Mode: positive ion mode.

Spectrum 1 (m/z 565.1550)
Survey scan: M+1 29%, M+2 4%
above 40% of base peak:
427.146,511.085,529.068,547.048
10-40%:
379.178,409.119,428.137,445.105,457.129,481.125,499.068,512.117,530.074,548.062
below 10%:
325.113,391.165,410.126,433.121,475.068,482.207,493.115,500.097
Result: Tentative composition C26H29O14+. A better scan would help confirm this. Some main peaks are unassigned, so the spectrum may be mixed. tR 18.3 min. Energy setting: 35.

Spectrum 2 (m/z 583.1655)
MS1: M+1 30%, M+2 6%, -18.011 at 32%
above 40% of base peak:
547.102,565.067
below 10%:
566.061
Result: Tentative composition C26H31O15+. This ion alone may not settle the call. Some main peaks are unassigned, so the spectrum may be mixed. tR 18.4 min. Energy setting: 35.

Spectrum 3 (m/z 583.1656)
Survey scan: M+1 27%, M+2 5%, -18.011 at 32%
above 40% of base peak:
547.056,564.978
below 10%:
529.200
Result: Tentative composition C26H31O15+. This ion alone may not settle the call. Some main peaks are unassigned, so the spectrum may be mixed. tR 18.4 min. Energy setting: 35.

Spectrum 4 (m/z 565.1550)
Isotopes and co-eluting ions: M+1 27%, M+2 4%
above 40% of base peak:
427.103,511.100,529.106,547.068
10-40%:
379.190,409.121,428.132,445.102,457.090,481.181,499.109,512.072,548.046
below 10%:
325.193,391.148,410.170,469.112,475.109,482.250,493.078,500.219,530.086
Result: Tentative composition C26H29O14+. A better scan would help confirm this. Some main peaks are unassigned, so the spectrum may be mixed. tR 18.4 min. Energy setting: 35.

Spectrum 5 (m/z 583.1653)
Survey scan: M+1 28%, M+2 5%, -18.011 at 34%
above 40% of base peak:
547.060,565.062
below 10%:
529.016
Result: Tentative composition C26H31O15+. This ion alone may not settle the call. Some main peaks are unassigned, so the spectrum may be mixed. tR 18.4 min. Energy setting: 35.

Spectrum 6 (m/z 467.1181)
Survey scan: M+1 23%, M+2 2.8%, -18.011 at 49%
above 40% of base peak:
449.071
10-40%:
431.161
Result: Tentative composition C21H23O12+. This ion alone may not settle the call. Some main peaks are unassigned, so the spectrum may be mixed. tR 18.4 min. Energy setting: 35.

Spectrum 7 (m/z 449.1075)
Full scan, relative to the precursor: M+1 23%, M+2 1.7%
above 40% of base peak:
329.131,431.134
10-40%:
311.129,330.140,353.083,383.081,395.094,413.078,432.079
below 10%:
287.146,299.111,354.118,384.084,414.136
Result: Tentative composition C21H21O11+. A better scan would help confirm this. Some main peaks are unassigned, so the spectrum may be mixed. tR 18.4 min. Energy setting: 35.

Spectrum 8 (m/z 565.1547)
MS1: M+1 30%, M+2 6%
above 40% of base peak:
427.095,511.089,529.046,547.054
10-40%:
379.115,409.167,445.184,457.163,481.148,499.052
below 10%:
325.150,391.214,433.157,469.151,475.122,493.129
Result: Tentative composition C26H29O14+. A better scan would help confirm this. Some main peaks are unassigned, so the spectrum may be mixed. tR 18.4 min. Energy setting: 35.

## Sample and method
Listed for the study as a whole: Jatropha curcas, blank sample
Instrument: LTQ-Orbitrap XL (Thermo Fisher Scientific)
This injection: tissue: fruit; organism: Jatropha curcas; isolate: KDRI2022_SE15_JC0001; dev stage: stage 1 (female flower-buds)
Dataset: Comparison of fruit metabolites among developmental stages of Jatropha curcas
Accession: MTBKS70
